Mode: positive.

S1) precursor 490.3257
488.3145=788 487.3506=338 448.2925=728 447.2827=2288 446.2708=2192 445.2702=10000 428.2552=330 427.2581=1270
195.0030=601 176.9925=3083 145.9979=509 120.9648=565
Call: A weak lead: LPE O-18:0, C23H50NO6P, [M+Na]+. Retention 465 s.
Peaks: 145.9979 = C2H6NNaO3P+ | 176.9925 = C3H7NaO5P+ | 195.0030 = C3H9NaO6P+ | 445.2702 = C21H43NaO6P+ loss of C2H7N | 447.2827 = C21H45NaO6P+ loss of C2H5N

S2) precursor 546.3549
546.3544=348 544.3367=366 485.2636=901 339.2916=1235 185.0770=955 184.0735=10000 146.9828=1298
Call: Likely formula C28H52NO7P ([M+H]+, ion C28H53NO7P+). Likely class: Glycerophospholipids. This scan alone may not settle the call. Retention 427 s.

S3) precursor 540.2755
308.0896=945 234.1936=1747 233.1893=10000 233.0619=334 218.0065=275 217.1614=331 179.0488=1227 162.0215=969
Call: Likely formula C26H41N3O7S ([M+H]+, ion C26H42N3O7S+). Likely class: Carboxylic acids and derivatives. Retention 317 s.
Peaks: 162.0215 = C5H8NO3S+ | 233.1893 = C16H25O+

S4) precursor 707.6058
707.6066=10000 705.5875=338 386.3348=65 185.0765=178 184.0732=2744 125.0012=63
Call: Candidate ion formulas, none certain: C39H84N2O6P+ (score 0.09, explains 84%). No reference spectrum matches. Retention 664 s.

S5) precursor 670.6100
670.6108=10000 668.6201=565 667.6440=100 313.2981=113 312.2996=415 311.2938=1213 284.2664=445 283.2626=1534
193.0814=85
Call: A weak lead: Cer 42:2;O2, C42H81NO3, [M+Na]+. Another ion of the same compound would help confirm this. Retention 703 s.
Peaks: 283.2626 = C18H35O2+ | 311.2938 = C20H39O2+ | 670.6108 = C42H81NNaO3+ precursor

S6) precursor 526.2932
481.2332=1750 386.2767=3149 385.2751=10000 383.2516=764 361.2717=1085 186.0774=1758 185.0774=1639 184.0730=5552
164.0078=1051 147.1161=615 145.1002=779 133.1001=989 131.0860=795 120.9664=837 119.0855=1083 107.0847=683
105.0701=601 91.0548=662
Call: Ion formula C27H45NO7P+; adduct and structure open. Likely class: Glycerophospholipids. This scan alone may not settle the call. Retention 402 s.
Peaks: 91.0548 = C7H7+ | 105.0701 = C8H9+ | 107.0847 = C8H11+ | 119.0855 = C9H11+ | 131.0860 = C10H11+ | 147.1161 = C11H15+ | 385.2751 = C25H37O3+ loss of C2H8NO4P | 481.2332 = C25H38O7P+ loss of C2H7N

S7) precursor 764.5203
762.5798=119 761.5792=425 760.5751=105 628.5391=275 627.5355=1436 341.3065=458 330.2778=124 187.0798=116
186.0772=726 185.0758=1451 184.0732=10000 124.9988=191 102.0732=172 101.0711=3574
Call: Tentative composition C43H75NO8P+. Likely class: Glycerophospholipids. This scan alone may not settle the call. Retention 709 s.
Peaks: 341.3065 = C21H41O3+ | 627.5355 = C41H71O4+ loss of C2H4NO4P

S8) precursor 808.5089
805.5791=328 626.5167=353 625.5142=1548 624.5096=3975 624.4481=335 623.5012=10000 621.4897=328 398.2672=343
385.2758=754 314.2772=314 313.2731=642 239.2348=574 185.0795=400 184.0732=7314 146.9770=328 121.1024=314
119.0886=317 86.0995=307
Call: Ion formula C44H75NO10P+; adduct and structure open. Retention 522 s.

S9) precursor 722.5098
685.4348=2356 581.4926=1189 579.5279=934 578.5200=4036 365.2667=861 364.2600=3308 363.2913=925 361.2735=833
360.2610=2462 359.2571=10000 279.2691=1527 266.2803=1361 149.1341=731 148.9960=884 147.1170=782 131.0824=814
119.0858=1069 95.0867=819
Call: Tentative composition C41H73NO7P+. Likely class: Glycerophospholipids. Retention 738 s.
Peaks: 119.0858 = C9H11+ | 147.1170 = C11H15+ | 279.2691 = C19H35O+ | 359.2571 = C23H35O3+ | 361.2735 = C23H37O3+ | 364.2600 = C18H39NO4P+ | 581.4926 = C39H65O3+ loss of C2H8NO4P

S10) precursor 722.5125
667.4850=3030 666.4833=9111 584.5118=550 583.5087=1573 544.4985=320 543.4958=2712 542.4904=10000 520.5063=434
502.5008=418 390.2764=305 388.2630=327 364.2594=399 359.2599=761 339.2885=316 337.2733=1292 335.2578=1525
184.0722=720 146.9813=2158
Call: Tentative composition C41H73NO7P+. The call may need more than this one scan. Retention 539 s.

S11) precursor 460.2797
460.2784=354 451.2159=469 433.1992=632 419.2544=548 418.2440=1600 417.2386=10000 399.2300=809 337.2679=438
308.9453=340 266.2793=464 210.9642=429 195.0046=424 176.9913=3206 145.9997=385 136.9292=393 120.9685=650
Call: A weak lead: LPE O-16:1, C21H44NO6P, [M+Na]+. Retention 428 s.
Peaks: 120.9685 = C2H2O4P+ | 417.2386 = C19H39NaO6P+ loss of C2H5N | 460.2784 = C21H44NNaO6P+ precursor

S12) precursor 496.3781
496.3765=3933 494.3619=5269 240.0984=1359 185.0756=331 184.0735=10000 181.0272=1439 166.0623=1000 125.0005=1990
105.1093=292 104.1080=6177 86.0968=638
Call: Likely the lipid LPC O-17:0 (C25H54NO6P, [M+H]+). Retention 445 s.
Peaks: 86.0968 = C5H12N+ | 125.0005 = C2H6O4P+ | 166.0623 = C5H13NO3P+ | 240.0984 = C8H19NO5P+ | 496.3765 = C25H55NO6P+ precursor

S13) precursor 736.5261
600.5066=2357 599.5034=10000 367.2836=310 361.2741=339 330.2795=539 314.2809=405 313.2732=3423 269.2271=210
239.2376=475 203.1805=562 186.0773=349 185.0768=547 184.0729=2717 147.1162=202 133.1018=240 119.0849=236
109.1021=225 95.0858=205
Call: Likely formula C42H76NO8P ([M+H-H2O]+, ion C42H75NO7P+). Likely class: Glycerophospholipids. Retention 544 s.
Candidates for C42H76NO8P [M+H-H2O]+, with the chance of each: CCCCCC=CCC=CCC=CCC=CCCCC(=O)OC(COC(=O)CCCCCCCCCCCCCCC)COP(=O)(O)OCCNC, p=17% | CCCCCC=CCC=CCC=CCC=CCCCC(=O)OCC(COP(=O)(O)OCCNC)OC(=O)CCCCCCCCCCCCCCC, p=9% | not listed, p=74%
Peaks: 239.2376 = C16H31O+ | 313.2732 = C19H37O3+ | 330.2795 = C22H36NO+ | 599.5034 = C39H67O4+ loss of C3H8NO3P

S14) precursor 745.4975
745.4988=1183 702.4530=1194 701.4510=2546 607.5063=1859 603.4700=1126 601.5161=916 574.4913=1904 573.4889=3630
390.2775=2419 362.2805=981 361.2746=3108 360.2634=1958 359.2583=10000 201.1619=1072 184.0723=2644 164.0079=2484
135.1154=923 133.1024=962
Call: No formula scored well. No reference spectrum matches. Retention 502 s.

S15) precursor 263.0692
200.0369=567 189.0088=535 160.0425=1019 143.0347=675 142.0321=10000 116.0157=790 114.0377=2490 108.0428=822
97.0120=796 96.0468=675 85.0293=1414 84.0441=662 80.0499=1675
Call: Likely formula C9H14N2O5S ([M+H]+, ion C9H15N2O5S+). Likely class: Carboxylic acids and derivatives. Retention 28 s.
Peaks: 80.0499 = C5H6N+ loss of C4H9NO5S | 84.0441 = C4H6NO+ loss of C5H9NO4S | 85.0293 = C4H5O2+ loss of C5H10N2O3S | 114.0377 = C5H8NS+ loss of C4H7NO5 | 116.0157 = C4H6NOS+ loss of C5H9NO4 | 142.0321 = C6H8NOS+ loss of C3H7NO4 | 160.0425 = C6H10NO2S+ loss of C3H5NO3 | 200.0369 = C8H10NO3S+ loss of CH5NO2

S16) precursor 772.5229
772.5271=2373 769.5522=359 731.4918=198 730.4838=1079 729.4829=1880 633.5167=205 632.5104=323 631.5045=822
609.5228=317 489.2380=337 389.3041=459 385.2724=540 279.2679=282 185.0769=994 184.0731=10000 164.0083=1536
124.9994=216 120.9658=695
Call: Tentative composition C43H76NNaO7P+. Likely class: Glycerophospholipids. This scan alone may not settle the call. Retention 579 s.
Peaks: 164.0083 = C2H8NNaO4P+ | 729.4829 = C41H71NaO7P+ loss of C2H5N | 772.5271 = C43H76NNaO7P+ precursor

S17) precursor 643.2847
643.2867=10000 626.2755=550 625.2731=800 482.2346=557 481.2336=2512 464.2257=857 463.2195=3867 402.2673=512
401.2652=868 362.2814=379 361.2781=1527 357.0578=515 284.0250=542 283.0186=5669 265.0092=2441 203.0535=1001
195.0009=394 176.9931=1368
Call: A weak lead: LPI 20:4, C29H49O12P, [M+Na]+. Retention 394 s.
Peaks: 176.9931 = C3H7NaO5P+ | 203.0535 = C6H12NaO6+ | 265.0092 = C6H11NaO8P+ | 283.0186 = C6H13NaO9P+ | 357.0578 = C11H18O11P+ | 481.2336 = C23H39NaO7P+ loss of C6H10O5 | 625.2731 = C29H47NaO11P+ loss of H2O | 643.2867 = C29H49NaO12P+ precursor

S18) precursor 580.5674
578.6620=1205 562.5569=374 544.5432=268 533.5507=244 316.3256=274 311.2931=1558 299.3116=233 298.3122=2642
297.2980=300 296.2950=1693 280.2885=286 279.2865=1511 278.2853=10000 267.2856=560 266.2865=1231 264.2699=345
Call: A weak lead: Cer 37:1;O2, C37H73NO3, [M+H]+. Retention 744 s.
Peaks: 278.2853 = C19H36N+ | 296.2950 = C19H38NO+ | 311.2931 = C20H39O2+

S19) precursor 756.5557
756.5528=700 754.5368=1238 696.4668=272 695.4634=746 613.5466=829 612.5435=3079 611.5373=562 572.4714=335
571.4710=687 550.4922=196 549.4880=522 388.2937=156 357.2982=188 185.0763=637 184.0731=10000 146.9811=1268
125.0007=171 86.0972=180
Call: Likely formula C42H78NO8P ([M+H]+, ion C42H79NO8P+). Likely class: Glycerophospholipids. Retention 611 s.
Peaks: 549.4880 = C35H65O4+ | 571.4710 = C37H63O4+ loss of C5H16NO4P | 611.5373 = C41H71O3+ loss of CH8NO5P | 756.5528 = C42H79NO8P+ precursor

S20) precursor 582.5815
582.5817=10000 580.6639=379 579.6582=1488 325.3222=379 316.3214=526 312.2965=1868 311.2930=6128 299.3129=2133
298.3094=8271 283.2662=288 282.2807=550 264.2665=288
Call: Candidate ion formulas, none certain: C37H76NO3+ (score 0.67, explains 46%). Top candidate: [M+H]+ of C37H75NO3. Under C37H76NO3+: main product ions: 316.3214 C19H42NO2+, 311.2930 C20H39O2+, 298.3094 C19H40NO+. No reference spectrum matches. Retention 701 s.

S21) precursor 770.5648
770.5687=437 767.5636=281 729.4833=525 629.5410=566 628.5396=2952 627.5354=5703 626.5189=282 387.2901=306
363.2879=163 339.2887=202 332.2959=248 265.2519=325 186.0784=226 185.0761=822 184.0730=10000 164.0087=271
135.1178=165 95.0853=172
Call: Tentative composition C43H81NO8P+. Likely class: Glycerophospholipids. Retention 600 s.
Peaks: 627.5354 = C41H71O4+ loss of C2H10NO4P | 628.5396 = C41H72O4+• | 770.5687 = C43H81NO8P+ precursor

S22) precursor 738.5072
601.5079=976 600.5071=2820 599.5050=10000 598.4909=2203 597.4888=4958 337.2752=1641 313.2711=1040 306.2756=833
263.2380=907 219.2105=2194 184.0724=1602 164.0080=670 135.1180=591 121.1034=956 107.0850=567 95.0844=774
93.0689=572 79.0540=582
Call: Tentative composition C41H73NO8P+. Likely class: Glycerophospholipids. Retention 486 s.
Peaks: 79.0540 = C6H7+ | 93.0689 = C7H9+ | 107.0850 = C8H11+ | 219.2105 = C16H27+ | 263.2380 = C18H31O+ | 337.2752 = C21H37O3+ | 597.4888 = C39H65O4+ loss of C2H8NO4P | 599.5050 = C39H67O4+ loss of C2H6NO4P

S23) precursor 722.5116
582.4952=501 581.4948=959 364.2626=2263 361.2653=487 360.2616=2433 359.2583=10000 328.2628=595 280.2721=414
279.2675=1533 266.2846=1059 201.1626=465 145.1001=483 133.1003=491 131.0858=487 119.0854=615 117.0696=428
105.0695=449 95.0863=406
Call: A weak lead: PE O-36:6, C41H72NO7P, [M+H]+. Retention 473 s.
Peaks: 95.0863 = C7H11+ | 105.0695 = C8H9+ | 117.0696 = C9H9+ | 119.0854 = C9H11+ | 131.0858 = C10H11+ | 133.1003 = C10H13+ | 266.2846 = C18H36N+ | 279.2675 = C19H35O+ | 328.2628 = C22H34NO+ | 359.2583 = C23H35O3+ | 581.4948 = C39H65O3+ loss of C2H8NO4P

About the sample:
Source given for the study: food metagenome
Acquired on: maXis
Material: lamb
Method: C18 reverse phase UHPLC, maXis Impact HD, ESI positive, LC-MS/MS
Extract: ethanol-water (19:1)
Title: GFOP - Food - Italy - Italy plate1
